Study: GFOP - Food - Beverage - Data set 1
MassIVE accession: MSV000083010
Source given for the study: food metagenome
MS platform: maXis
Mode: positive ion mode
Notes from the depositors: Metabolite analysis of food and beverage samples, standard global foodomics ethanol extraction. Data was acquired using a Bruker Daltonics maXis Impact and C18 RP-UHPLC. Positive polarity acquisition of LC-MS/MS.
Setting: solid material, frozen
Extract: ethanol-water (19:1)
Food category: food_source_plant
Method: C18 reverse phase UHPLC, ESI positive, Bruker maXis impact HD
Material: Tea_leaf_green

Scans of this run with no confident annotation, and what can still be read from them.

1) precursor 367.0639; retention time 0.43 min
143.001 6
153.019 59 [C7H5O4+ (piece *C(=O)c1cc(O)c(O)c(O)c1)]
154.023 16
158.081 7
179.025 7
197.042 6 [C7H10NaO5+]
203.026 6
226.992 6
244.995 5 [C8H5O9+]
249.029 5
263.012 14
349.053 14 [C14H14NaO9+]
367.063 100 [C14H16NaO10+ precursor]
[M+Na]+ of C14H16O10, probably Theogallin, O=C(OC1CC(O)(C(=O)O)CC(O)C1O)c1cc(O)c(O)c(O)c1. Estimated probability 0.71.
Possible structures for C14H16O10 [M+Na]+ (probability): Theogallin, O=C(OC1CC(O)(C(=O)O)CC(O)C1O)c1cc(O)c(O)c(O)c1 (0.71); 4-O-Galloylquinic acid, O=C(OC1C(O)CC(O)(C(=O)O)CC1O)c1cc(O)c(O)c(O)c1 (0.13); O=C(O)C1(O)CC(O)C(O)C(O)(C(=O)c2cc(O)c(O)c(O)c2)C1 (0.04); O=C(OC1(C(=O)O)CC(O)C(O)C(O)C1)c1cc(O)c(O)c(O)c1 (0.04); none of these (0.08)

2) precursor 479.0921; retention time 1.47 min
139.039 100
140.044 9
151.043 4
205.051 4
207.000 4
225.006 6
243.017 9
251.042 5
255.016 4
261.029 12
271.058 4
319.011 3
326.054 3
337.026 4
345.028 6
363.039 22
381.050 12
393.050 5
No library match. No formula scored well.

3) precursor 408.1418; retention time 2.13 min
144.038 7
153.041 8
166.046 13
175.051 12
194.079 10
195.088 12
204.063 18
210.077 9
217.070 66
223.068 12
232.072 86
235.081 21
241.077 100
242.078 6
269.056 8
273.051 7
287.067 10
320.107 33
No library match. Candidate ion formulas, none certain: C18H22N3O8+ (97% of fragment height); C16H27NO9P+ (97% of fragment height).

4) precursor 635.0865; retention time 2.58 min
153.020 10 [C7H5O4+]
277.035 100 [C13H9O7+]
278.037 17
279.040 3
303.014 36
304.020 8
C27H23O18+; most likely C27H22O18 as [M+H]+. No structure assigned. Estimated probability 0.95.
Possible structures for C27H22O18 [M+H]+ (probability): Corilagin, O=C(OC1OC2COC(=O)c3cc(O)c(O)c(O)c3-c3c(cc(O)c(O)c3O)C(=O)OC(C2O)C1O)c1cc(O)c(O)c(O)c1 (0.30); Strictinin, O=C(OC1OC2COC(=O)c3cc(O)c(O)c(O)c3-c3c(cc(O)c(O)c3O)C(=O)OC2C(O)C1O)c1cc(O)c(O)c(O)c1 (0.09); O=C(OC(C(=O)CO)C1OC(=O)c2cc(O)c(O)c(O)c2-c2c(cc(O)c(O)c2O)C(=O)OCC1O)c1cc(O)c(O)c(O)c1 (0.03); none of these (0.58)

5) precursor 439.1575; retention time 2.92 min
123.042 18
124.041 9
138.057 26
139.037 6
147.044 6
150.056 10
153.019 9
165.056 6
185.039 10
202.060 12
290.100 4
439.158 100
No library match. Candidate ion formulas, none certain: C15H28N4O9P+ (100% of fragment height).

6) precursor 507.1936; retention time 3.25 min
129.103 9 [C6H13N2O+]
139.039 37 [C7H7O3+]
140.044 4
153.020 4 [C7H5O4+]
158.080 29 [C7H12NO3+]
163.035 6 [C4H7N2O5+]
165.053 100 [C9H9O3+]
166.058 10
169.051 5 [C8H9O4+]
175.105 43
176.108 6
177.052 5 [C5H9N2O5+]
181.049 11 [C9H9O4+]
195.064 6 [C10H11O4+]
223.059 5
333.094 55 [C12H17N2O9+]
334.098 15
344.967 5
Ion formula probably C24H31N2O10+. A better scan would help confirm this. Estimated probability 0.70.

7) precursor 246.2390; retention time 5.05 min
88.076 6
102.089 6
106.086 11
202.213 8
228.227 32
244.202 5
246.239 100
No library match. No formula scored well. Mass differences fit H2O to 228.227.

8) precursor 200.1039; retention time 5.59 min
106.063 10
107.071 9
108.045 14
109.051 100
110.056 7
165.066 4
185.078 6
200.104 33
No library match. Candidate ion formulas, none certain: C8H14N3O3+ (100% of fragment height); C6H19NO4P+ (81% of fragment height). If right, neutral C8H13N3O3, [M+H]+. Under C8H14N3O3+: assigned ions: 165.066 C8H9N2O2+, 108.045 C6H6NO+, 107.071 C4H11O3+.

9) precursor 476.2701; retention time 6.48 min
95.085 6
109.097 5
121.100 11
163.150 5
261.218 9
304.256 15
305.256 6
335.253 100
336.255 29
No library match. Candidate ion formulas, none certain: C21H44NNaO7P+ (100% of fragment height). Mass differences fit C2H8NO4P to 335.253. By mass alone: 163.150 C12H19+.

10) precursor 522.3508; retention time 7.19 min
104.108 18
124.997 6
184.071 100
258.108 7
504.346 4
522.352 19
Ion formula C26H53NO7P+; adduct and structure open.

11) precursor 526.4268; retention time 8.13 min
89.061 61
133.084 100
177.111 39
283.177 18 [C12H27O7+]
327.199 65 [C14H31O8+]
328.202 24
523.597 12
C27H60NO8+; most likely C27H56O8 as [M+NH4]+. No structure assigned. Estimated probability 0.97.
Possible structures for C27H56O8 [M+NH4]+ (probability): CCCCCCCCCCCCCOCCOCCOCCOCCOCCOCCOCCO (0.19); CCCCCCCCCCCC(C)OCCOCCOCCOCCOCCOCCOCCO (in silico) (0.10); none of these (0.71)

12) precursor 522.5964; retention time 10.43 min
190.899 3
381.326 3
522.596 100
Ion formula probably C36H76N+. A better scan would help confirm this.

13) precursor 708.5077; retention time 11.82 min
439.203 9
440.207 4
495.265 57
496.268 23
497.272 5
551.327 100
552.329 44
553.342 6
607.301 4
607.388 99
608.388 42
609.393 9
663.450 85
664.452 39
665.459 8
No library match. Candidate ion formulas, none certain: C40H70NO9+ (94% of fragment height). Mass differences fit C2H7N to 663.450.

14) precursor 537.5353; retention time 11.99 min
281.294 13 [C18H37N2+]
282.279 100 [C18H36NO+]
283.281 17
299.304 19 [C18H39N2O+]
300.306 4
537.540 3 [C34H69N2O2+ precursor]
[M+H]+ of C34H68N2O2; a weak lead is N-[2-(hexadecanoylamino)ethyl]hexadecanamide, CCCCCCCCCCCCCCCC(=O)NCCNC(=O)CCCCCCCCCCCCCCC or something close to it. Estimated probability 0.68.
Possible structures for C34H68N2O2 [M+H]+ (probability): N-[2-(hexadecanoylamino)ethyl]hexadecanamide, CCCCCCCCCCCCCCCC(=O)NCCNC(=O)CCCCCCCCCCCCCCC (0.68); none of these (0.32)

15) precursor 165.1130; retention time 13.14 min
83.062 18 [C4H7N2+]
106.064 8 [C7H8N+]
107.061 15 [C6H7N2+]
108.080 6 [C7H10N+]
109.076 6 [C6H9N2+]
121.075 7 [C7H9N2+]
122.057 5
122.082 9
123.084 10
124.088 100 [C6H10N3+]
125.081 11 [C5H9N4+]
147.093 16
148.086 16 [C8H10N3+]
149.091 8
163.100 8
165.111 9
Ion formula probably C8H13N4+. Estimated probability 0.81.

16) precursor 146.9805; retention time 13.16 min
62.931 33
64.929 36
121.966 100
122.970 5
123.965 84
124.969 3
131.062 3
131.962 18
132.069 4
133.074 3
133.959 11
Reads as inorganic or metal-containing ion. Estimated probability 0.80.
